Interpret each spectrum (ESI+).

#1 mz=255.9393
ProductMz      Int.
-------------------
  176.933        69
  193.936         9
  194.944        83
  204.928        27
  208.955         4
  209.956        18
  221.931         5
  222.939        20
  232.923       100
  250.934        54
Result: Likely inorganic or metal-containing ion. Confidence 0.80. RT 0.6 min.

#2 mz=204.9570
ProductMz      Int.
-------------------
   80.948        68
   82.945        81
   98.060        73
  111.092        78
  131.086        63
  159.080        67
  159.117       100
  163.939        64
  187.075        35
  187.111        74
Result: Likely inorganic or metal-containing ion. A better scan would help confirm this. Confidence 0.78. RT 0.6 min.

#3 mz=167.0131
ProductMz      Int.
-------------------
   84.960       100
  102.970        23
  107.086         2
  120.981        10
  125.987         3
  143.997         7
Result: Likely inorganic or metal-containing ion. Confidence 0.80. RT 0.8 min.

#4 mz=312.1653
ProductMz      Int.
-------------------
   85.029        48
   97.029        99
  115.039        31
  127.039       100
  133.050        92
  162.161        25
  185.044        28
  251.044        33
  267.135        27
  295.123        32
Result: Tentative composition C12H26NO8+. This ion alone may not settle the call. Confidence 0.50. RT 0.8 min.
Peaks:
- 85.029 = C4H5O2+
- 97.029 = C5H5O2+
- 115.039 = C5H7O3+
- 127.039 = C6H7O3+
- 133.050 = C5H9O4+

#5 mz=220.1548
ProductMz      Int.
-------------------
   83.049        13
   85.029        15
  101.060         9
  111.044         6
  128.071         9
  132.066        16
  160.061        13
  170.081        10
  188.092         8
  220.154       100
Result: Tentative composition C10H22NO4+. Confidence 0.72. RT 0.9 min.
Peaks:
- 83.049 = C5H7O+
- 85.029 = C4H5O2+
- 101.060 = C5H9O2+
- 111.044 = C6H7O2+
- 132.066 = C5H10NO3+ (C5H12O lost)
- 220.154 = precursor

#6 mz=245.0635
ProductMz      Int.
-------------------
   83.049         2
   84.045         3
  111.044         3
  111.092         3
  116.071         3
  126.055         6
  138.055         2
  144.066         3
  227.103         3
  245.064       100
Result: Ion formula C8H14NaO7+; adduct and structure open. This ion alone may not settle the call. RT 1.0 min.

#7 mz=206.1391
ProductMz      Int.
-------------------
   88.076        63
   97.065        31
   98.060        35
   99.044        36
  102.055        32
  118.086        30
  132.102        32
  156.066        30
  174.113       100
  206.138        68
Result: Likely formula C9H19NO4 ([M+H]+, ion C9H20NO4+). Confidence 0.88. RT 1.2 min.
Peaks:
- 88.076 = C4H10NO+
- 97.065 = C6H9O+
- 98.060 = C5H8NO+
- 99.044 = C5H7O2+
- 102.055 = C4H8NO2+
- 118.086 = C5H12NO2+ (C4H8O2 lost)
- 132.102 = C6H14NO2+ (C3H6O2 lost)
- 174.113 = C8H16NO3+ (CH4O lost)
- 206.138 = precursor

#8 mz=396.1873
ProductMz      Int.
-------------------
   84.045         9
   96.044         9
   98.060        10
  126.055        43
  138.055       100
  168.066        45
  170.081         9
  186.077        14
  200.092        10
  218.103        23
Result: [M+H]+ of C16H29NO10; a weak lead is COC1OC(C)C(OC2OC(CO)C(O)C(OC)C2NC(C)=O)C(O)C1O or something close to it. Class: Organooxygen compounds. Confidence 0.51. RT 1.4 min.
Peaks:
- 84.045 = C4H6NO+
- 96.044 = C5H6NO+
- 98.060 = C5H8NO+
- 126.055 = C6H8NO2+
- 138.055 = C7H8NO2+
- 168.066 = C8H10NO3+
- 170.081 = C8H12NO3+
- 186.077 = C8H12NO4+
- 200.092 = C9H14NO4+
- 218.103 = C9H16NO5+

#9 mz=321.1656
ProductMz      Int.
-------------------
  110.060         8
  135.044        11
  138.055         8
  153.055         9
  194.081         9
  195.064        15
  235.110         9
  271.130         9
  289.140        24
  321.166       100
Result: Likely formula C13H24N2O7 ([M+H]+, ion C13H25N2O7+). Confidence 0.81. RT 1.5 min.
Peaks:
- 110.060 = C6H8NO+
- 135.044 = C8H7O2+
- 138.055 = C7H8NO2+
- 153.055 = C8H9O3+
- 194.081 = C10H12NO3+
- 271.130 = C12H19N2O5+ (CH6O2 lost)
- 289.140 = C12H21N2O6+ (CH4O lost)
- 321.166 = precursor

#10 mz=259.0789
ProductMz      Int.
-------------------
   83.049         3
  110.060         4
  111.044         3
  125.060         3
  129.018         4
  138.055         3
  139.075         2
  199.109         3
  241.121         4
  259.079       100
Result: Likely formula C9H16O7 ([M+Na]+, ion C9H16NaO7+). This ion alone may not settle the call. Confidence 0.90. RT 1.6 min.
Peaks:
- 83.049 = C5H7O+
- 111.044 = C6H7O2+
- 125.060 = C7H9O2+
- 129.018 = C5H5O4+
- 139.075 = C8H11O2+
- 259.079 = precursor

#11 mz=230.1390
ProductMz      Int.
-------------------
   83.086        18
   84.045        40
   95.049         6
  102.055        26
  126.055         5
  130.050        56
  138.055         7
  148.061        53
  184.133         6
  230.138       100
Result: Likely 2-(cyclohexylamino)pentanedioic acid, O=C(O)CCC(NC1CCCCC1)C(=O)O (C11H19NO4, [M+H]+). Confidence 0.72. RT 1.8 min.
Chance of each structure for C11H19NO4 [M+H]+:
- 72% 2-(cyclohexylamino)pentanedioic acid, O=C(O)CCC(NC1CCCCC1)C(=O)O
- 28% other
Peaks:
- 83.086 = C6H11+ (piece *C1CCCCC1)
- 84.045 = C4H6NO+
- 95.049 = C6H7O+
- 102.055 = C4H8NO2+
- 126.055 = C6H8NO2+
- 130.050 = C5H8NO3+
- 148.061 = C5H10NO4+ (piece *NC(CCC(=O)O)C(=O)O)
- 184.133 = C10H18NO2+ (CH2O2 lost)
- 230.138 = precursor

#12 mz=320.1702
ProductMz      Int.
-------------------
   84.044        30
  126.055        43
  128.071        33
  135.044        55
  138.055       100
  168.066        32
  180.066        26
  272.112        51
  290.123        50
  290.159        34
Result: Tentative composition C14H26NO7+. Confidence 0.75. RT 2.2 min.
Chance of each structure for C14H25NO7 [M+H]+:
- 14% CC(=O)CCCCOC1OC(CO)C(O)C(O)C1NC(C)=O
- 6% CC(=O)NC1C(OCC(=O)C(C)(C)C)OC(CO)C(O)C1O
- 6% CC(=O)NC1C(OC(C)C(C)C(C)=O)OC(CO)C(O)C1O
- 4% CC(=O)NC1C(OCC(C)(C)C(C)=O)OC(CO)C(O)C1O
- 70% other
Peaks:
- 84.044 = C4H6NO+
- 126.055 = C6H8NO2+
- 128.071 = C6H10NO2+
- 135.044 = C8H7O2+
- 138.055 = C7H8NO2+
- 168.066 = C8H10NO3+
- 272.112 = C12H18NO6+ (C2H8O lost)
- 290.123 = C12H20NO7+ (C2H6 lost)
- 290.159 = C13H24NO6+ (CH2O lost)

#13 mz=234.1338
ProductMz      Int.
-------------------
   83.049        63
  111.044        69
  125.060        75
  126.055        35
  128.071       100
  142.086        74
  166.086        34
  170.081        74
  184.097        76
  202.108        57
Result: [M+H]+ of C10H19NO5; a weak lead is N-(4-hydroxy-2,5-dimethoxy-6-methyloxan-3-yl)acetamide, COC1OC(C)C(OC)C(O)C1NC(C)=O or something close to it. Class: Organooxygen compounds. Confidence 0.51. RT 2.2 min.
Peaks:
- 83.049 = C5H7O+
- 111.044 = C6H7O2+
- 125.060 = C7H9O2+
- 126.055 = C6H8NO2+
- 128.071 = C6H10NO2+
- 142.086 = C7H12NO2+ (C3H8O3 lost)
- 166.086 = C9H12NO2+ (CH8O3 lost)
- 170.081 = C8H12NO3+ (C2H8O2 lost)
- 184.097 = C9H14NO3+ (CH6O2 lost)
- 202.108 = C9H16NO4+ (CH4O lost)

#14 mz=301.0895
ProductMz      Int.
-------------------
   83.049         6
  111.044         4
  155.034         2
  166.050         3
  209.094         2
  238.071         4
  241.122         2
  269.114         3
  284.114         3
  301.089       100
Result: Ion formula C11H18NaO8+; adduct and structure open. This ion alone may not settle the call. RT 2.3 min.

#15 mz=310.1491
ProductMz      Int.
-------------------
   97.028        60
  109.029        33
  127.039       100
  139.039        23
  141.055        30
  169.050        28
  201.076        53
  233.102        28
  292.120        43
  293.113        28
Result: Likely formula C12H20O8 ([M+NH4]+, ion C12H24NO8+). A better scan would help confirm this. Confidence 0.82. RT 2.5 min.
Peaks:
- 97.028 = C5H5O2+
- 109.029 = C6H5O2+
- 127.039 = C6H7O3+
- 139.039 = C7H7O3+
- 141.055 = C7H9O3+
- 169.050 = C8H9O4+
- 201.076 = C9H13O5+
- 233.102 = C10H17O6+ (C2H7NO2 lost)

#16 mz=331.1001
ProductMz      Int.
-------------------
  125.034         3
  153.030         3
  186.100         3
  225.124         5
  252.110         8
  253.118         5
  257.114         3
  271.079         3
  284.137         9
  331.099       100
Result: Ion formula C12H20NaO9+; adduct and structure open. This ion alone may not settle the call. RT 2.5 min.

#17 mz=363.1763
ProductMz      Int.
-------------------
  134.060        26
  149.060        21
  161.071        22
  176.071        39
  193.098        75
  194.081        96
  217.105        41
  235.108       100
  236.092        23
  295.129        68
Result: Likely formula C15H26N2O8 ([M+H]+, ion C15H27N2O8+). Confidence 0.86. RT 2.6 min.
Chance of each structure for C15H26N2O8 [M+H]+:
- 13% COC(=O)C1(OC)CC(O)C(NC(C)=O)C(C(NC(C)=O)C(C)O)O1 (in silico)
- 87% other
Peaks:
- 134.060 = C8H8NO+
- 149.060 = C9H9O2+
- 161.071 = C9H9N2O+
- 176.071 = C10H10NO2+
- 193.098 = C10H13N2O2+
- 194.081 = C10H12NO3+
- 235.108 = C12H15N2O3+
- 236.092 = C12H14NO4+
- 295.129 = C14H19N2O5+ (CH8O3 lost)

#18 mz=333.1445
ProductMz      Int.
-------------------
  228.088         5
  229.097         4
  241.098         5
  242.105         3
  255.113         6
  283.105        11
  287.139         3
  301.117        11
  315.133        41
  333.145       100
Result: Likely formula C17H20N2O5 ([M+H]+, ion C17H21N2O5+). RT 2.9 min.

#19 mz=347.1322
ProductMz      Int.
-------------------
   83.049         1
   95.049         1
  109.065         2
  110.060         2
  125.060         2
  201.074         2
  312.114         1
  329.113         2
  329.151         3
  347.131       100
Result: Losses from the precursor: C6H10O4 to 201.074. Fragments with one fitting formula: 125.060 C7H9O2+, 110.060 C6H8NO+, 109.065 C7H9O+, 95.049 C6H7O+, 83.049 C5H7O+. No confident formula. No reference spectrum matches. RT 3.0 min.

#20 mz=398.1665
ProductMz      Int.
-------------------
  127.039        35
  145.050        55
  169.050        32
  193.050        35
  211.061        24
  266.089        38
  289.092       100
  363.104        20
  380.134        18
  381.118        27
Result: Fragments with one fitting formula: 169.050 C8H9O4+, 145.050 C6H9O4+, 127.039 C6H7O3+. No confident formula. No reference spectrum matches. RT 3.0 min.

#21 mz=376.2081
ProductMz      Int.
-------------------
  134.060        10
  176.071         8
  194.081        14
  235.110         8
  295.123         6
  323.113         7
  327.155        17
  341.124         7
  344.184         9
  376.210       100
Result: Candidate ion formulas, none certain: C16H30N3O7+, score 0.54. Under C16H30N3O7+: assigned ions: 327.155 C15H23N2O6+, 194.081 C10H12NO3+, 176.071 C10H10NO2+, 134.060 C8H8NO+. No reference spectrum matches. RT 3.0 min.

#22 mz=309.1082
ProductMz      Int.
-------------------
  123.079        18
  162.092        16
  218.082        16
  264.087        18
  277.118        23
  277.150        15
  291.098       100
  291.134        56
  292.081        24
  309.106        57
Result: Tentative composition C14H17N2O6+. Confidence 0.76. RT 3.0 min.
Peaks:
- 162.092 = C10H12NO+
- 218.082 = C12H12NO3+ (C2H5NO3 lost)
- 264.087 = C13H14NO5+ (CH3NO lost)
- 291.098 = C14H15N2O5+ (H2O lost)
- 292.081 = C14H14NO6+ (NH3 lost)
- 309.106 = precursor

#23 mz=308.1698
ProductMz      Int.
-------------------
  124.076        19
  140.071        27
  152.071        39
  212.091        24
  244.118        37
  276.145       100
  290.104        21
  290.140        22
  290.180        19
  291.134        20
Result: Fragments with one fitting formula: 152.071 C8H10NO2+, 140.071 C7H10NO2+, 124.076 C7H10NO+. Candidate ion formulas, none certain: C13H26NO7+, score 0.32. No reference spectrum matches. RT 3.0 min.

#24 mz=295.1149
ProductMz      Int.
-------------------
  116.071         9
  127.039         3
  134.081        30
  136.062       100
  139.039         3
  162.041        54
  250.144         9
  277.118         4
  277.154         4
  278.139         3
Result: Likely formula C11H14N6O4 ([M+H]+, ion C11H15N6O4+). Confidence 0.87. RT 3.1 min.
Chance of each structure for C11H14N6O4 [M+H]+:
- 9% NC(=O)Nc1ncnc2c1ncn2C1CC(O)C(CO)O1
- 3% O=C(Nc1ncnc2nc[nH]c12)NC1COC(CO)C1O (in silico)
- 88% other
Peaks:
- 116.071 = C5H10NO2+
- 134.081 = C5H12NO3+
- 136.062 = C5H6N5+
- 162.041 = C6H4N5O+

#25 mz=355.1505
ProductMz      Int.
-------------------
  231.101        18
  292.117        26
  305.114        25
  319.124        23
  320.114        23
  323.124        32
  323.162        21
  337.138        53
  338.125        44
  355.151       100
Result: Ion formula C16H23N2O7+; adduct and structure open. Confidence 0.91. RT 3.3 min.
Peaks:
- 231.101 = C14H15O3+
- 292.117 = C15H18NO5+ (CH5NO2 lost)
- 305.114 = C15H17N2O5+ (CH6O2 lost)
- 320.114 = C16H18NO6+ (H2O + NH3 lost)
- 323.124 = C15H19N2O6+ (CH4O lost)
- 338.125 = C16H20NO7+ (NH3 lost)
- 355.151 = precursor

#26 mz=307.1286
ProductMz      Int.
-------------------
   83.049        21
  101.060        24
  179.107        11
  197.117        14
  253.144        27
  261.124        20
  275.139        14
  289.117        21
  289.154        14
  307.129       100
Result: Tentative composition C15H19N2O5+. A better scan would help confirm this. Confidence 0.83. RT 3.3 min.
Peaks:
- 83.049 = C5H7O+
- 101.060 = C5H9O2+
- 179.107 = C11H15O2+
- 197.117 = C11H17O3+
- 261.124 = C14H17N2O3+ (CH2O2 lost)
- 307.129 = precursor

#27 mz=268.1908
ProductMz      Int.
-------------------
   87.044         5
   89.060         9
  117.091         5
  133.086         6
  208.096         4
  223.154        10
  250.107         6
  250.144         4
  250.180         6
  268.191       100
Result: Likely formula C15H25NO3 ([M+H]+, ion C15H26NO3+). Confidence 0.78. RT 3.5 min.
Peaks:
- 87.044 = C4H7O2+
- 117.091 = C6H13O2+
- 250.180 = C15H24NO2+ (H2O lost)
- 268.191 = precursor

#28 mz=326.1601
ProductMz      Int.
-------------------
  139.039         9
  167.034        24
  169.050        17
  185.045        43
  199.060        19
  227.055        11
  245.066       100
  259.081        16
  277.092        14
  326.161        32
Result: Tentative composition C16H24NO6+. RT 3.6 min.

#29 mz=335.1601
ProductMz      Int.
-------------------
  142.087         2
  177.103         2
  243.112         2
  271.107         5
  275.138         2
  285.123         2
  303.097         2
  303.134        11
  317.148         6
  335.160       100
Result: Tentative composition C17H23N2O5+. This spectrum alone may not be enough to confirm it. Confidence 0.61. RT 3.6 min.
Peaks:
- 142.087 = C7H12NO2+
- 177.103 = C10H13N2O+
- 285.123 = C16H17N2O3+ (CH6O2 lost)
- 303.134 = C16H19N2O4+ (CH4O lost)
- 335.160 = precursor

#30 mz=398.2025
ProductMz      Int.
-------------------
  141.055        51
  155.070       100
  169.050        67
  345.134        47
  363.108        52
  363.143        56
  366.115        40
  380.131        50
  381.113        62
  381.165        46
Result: Tentative composition C16H32NO10+. This ion alone may not settle the call. Confidence 0.79. RT 3.7 min.
Peaks:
- 141.055 = C7H9O3+
- 155.070 = C8H11O3+
- 169.050 = C8H9O4+

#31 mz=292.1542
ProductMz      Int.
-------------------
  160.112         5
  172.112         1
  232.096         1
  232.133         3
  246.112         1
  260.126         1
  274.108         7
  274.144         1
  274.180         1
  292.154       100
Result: Tentative composition C16H22NO4+. This spectrum alone may not be enough to confirm it. Confidence 0.67. RT 3.8 min.
Peaks:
- 160.112 = C11H14N+
- 172.112 = C12H14N+
- 232.096 = C13H14NO3+ (C3H8O lost)
- 232.133 = C14H18NO2+ (C2H4O2 lost)
- 246.112 = C14H16NO3+ (C2H6O lost)
- 274.144 = C16H20NO3+ (H2O lost)
- 292.154 = precursor

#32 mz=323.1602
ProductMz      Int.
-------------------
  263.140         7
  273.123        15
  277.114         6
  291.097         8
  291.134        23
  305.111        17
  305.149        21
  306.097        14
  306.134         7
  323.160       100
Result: Tentative composition C16H23N2O5+. Confidence 0.81. RT 3.8 min.
Peaks:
- 263.140 = C14H19N2O3+ (C2H4O2 lost)
- 273.123 = C15H17N2O3+ (CH6O2 lost)
- 291.134 = C15H19N2O4+ (CH4O lost)
- 306.134 = C16H20NO5+ (NH3 lost)
- 323.160 = precursor

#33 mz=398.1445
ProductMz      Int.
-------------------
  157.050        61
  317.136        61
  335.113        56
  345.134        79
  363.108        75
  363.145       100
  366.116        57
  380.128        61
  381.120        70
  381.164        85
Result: Ion formula C18H24NO9+; adduct and structure open. Confidence 0.99. RT 3.8 min.
Peaks:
- 157.050 = C7H9O4+
- 335.113 = C17H19O7+ (CH5NO2 lost)
- 363.108 = C18H19O8+ (H2O + NH3 lost)
- 381.120 = C18H21O9+ (NH3 lost)

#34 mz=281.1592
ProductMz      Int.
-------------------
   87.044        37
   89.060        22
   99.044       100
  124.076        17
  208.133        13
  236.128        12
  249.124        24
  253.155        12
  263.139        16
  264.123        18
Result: Fragments with one fitting formula: 124.076 C7H10NO+, 89.060 C4H9O2+, 87.044 C4H7O2+. Often a marker: 89.060 (polyethylene glycol unit); isomers are possible. Candidate ion formulas, none certain: C12H25O7+, score 0.09. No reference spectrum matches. RT 3.8 min.

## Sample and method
Species named by the depositors: Coral reef
Setting: coral reef, Mo'orea (mesocosm incubation)
Material: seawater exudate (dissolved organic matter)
Data set: IIN - Coral Reef Metabolites Moorea
MassIVE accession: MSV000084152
